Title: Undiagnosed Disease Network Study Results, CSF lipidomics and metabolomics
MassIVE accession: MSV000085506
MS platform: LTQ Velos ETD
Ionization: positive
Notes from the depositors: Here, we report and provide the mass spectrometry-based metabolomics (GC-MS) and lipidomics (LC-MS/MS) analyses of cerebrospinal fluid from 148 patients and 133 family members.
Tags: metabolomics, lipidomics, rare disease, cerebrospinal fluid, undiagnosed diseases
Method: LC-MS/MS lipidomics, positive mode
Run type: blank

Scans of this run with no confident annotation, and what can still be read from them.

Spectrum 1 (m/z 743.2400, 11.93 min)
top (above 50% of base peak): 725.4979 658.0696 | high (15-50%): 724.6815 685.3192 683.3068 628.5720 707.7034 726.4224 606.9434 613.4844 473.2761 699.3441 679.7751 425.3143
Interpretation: Best ion formula, uncertain: C33H43O19+. Some main peaks are unassigned, so the spectrum may be mixed.

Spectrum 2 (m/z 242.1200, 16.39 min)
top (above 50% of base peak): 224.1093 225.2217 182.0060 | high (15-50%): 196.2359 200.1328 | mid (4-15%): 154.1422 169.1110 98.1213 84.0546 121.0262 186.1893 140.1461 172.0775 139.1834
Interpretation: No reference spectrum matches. No formula scored well. Precursor loses H2O to 224.1093. By mass alone: 84.0546 C3H6N3+.

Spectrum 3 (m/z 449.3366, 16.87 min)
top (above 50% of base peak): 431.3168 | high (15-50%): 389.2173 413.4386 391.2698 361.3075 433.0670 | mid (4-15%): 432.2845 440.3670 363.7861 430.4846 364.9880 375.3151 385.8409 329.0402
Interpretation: Best ion formula, uncertain: C26H45N2O4+. A better scan would help confirm this.

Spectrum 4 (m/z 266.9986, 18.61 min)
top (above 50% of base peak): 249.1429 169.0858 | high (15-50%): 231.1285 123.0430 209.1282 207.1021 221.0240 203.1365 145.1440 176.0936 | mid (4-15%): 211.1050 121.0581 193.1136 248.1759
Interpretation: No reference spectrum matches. No formula scored well.

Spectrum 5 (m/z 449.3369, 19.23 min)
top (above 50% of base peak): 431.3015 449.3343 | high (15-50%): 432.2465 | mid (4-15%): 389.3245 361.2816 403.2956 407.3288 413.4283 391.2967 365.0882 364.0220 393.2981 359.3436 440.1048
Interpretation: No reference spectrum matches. No formula scored well. Precursor loses C2H2O to 407.3288, C2H6O to 403.2956.

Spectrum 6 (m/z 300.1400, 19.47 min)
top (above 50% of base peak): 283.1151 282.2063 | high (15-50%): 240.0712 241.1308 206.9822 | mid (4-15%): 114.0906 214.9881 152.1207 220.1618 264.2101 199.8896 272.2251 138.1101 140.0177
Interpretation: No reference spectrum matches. No formula scored well. Precursor loses NH3 to 283.1151.

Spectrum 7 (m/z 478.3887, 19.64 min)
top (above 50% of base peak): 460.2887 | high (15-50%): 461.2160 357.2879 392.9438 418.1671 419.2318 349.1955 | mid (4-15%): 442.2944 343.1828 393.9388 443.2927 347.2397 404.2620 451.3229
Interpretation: Best ion formula, uncertain: C29H52NO4+. Some main peaks are unassigned, so the spectrum may be mixed.

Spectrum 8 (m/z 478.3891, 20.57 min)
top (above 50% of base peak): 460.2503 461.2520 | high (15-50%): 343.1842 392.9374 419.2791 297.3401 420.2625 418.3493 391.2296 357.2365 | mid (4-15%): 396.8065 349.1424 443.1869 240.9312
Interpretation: Best ion formula, uncertain: C29H52NO4+. Some main peaks are unassigned, so the spectrum may be mixed.

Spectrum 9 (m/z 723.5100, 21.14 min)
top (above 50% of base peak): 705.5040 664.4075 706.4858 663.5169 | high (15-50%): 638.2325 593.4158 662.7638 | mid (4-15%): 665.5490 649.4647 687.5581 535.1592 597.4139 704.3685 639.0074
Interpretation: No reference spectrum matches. No formula scored well. Precursor loses NH3 to 706.4858, H2O to 705.5040.

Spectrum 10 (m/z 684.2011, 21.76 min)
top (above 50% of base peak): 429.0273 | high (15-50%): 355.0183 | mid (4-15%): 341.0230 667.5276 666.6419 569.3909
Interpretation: Likely siloxane background ion. A better scan would help confirm this.

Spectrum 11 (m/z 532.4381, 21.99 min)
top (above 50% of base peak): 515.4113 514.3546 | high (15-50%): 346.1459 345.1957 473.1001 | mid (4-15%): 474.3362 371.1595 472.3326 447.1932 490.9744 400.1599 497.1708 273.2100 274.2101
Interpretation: Best ion formula, uncertain: C33H58NO4+.

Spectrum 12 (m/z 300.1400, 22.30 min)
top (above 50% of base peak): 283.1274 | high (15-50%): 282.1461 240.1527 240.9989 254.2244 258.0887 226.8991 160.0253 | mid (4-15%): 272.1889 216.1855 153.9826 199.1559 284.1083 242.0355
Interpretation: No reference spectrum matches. No formula scored well.

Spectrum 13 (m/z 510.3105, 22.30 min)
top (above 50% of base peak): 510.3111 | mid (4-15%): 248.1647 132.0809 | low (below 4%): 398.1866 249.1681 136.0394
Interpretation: [M+H]+ of C33H39N3O2, probably Cyasorb, CCCCCCCCOc1ccc(-c2nc(-c3ccc(C)cc3C)nc(-c3ccc(C)cc3C)n2)c(O)c1. Class: Phenol ethers.
Candidates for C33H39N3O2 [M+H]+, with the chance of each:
- Cyasorb, CCCCCCCCOc1ccc(-c2nc(-c3ccc(C)cc3C)nc(-c3ccc(C)cc3C)n2)c(O)c1, p=0.82
- CCCCC(CC)COc1ccc(-c2nc(-c3ccc(C)cc3C)nc(-c3ccc(C)cc3C)n2)c(O)c1, p=0.03
- other, p=0.15
Assigned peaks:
- 132.0809: C9H10N+
- 136.0394: C7H6NO2+
- 248.1647: C15H22NO2+
- 398.1866: C25H24N3O2+
- 510.3111: precursor

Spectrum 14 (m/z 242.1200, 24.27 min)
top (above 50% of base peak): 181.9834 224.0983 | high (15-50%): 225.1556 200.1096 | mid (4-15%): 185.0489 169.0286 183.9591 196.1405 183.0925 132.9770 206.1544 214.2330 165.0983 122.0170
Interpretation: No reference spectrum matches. No formula scored well. Precursor loses C2H2O to 200.1096.

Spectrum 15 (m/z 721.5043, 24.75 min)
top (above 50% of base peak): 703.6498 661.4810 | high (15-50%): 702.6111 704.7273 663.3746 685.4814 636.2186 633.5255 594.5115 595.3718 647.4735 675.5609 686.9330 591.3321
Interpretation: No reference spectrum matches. No formula scored well. Precursor loses 2 H2O to 685.4814, C2H4O2 to 661.4810.

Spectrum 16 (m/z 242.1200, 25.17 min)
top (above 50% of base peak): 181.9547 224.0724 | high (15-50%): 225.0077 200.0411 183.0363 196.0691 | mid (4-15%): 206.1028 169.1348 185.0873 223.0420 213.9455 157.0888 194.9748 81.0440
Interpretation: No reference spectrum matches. No formula scored well. By mass alone: 169.1348 C9H17N2O+.

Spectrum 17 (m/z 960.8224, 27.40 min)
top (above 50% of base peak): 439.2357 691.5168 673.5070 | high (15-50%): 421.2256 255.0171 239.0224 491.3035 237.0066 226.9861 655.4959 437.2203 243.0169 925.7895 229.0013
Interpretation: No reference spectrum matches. No formula scored well. Precursor loses H2O + NH3 to 925.7895.

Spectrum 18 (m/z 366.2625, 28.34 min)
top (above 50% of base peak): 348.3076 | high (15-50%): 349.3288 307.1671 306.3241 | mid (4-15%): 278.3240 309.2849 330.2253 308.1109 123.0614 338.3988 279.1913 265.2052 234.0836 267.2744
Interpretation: Best ion formula, uncertain: C21H36NO4+. A better scan would help confirm this. Some main peaks are unassigned, so the spectrum may be mixed.

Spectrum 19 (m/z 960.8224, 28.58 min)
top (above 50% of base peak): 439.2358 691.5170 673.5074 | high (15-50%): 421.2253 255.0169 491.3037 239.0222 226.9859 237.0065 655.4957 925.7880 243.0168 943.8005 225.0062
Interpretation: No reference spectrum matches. No formula scored well. Precursor loses NH3 to 943.8005, H2O + NH3 to 925.7880.

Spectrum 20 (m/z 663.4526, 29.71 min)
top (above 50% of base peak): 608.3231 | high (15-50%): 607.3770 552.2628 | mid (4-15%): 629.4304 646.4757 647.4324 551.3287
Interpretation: Composition C42H64O4P+; not identified further. A better scan would help confirm this. Some main peaks are unassigned, so the spectrum may be mixed.
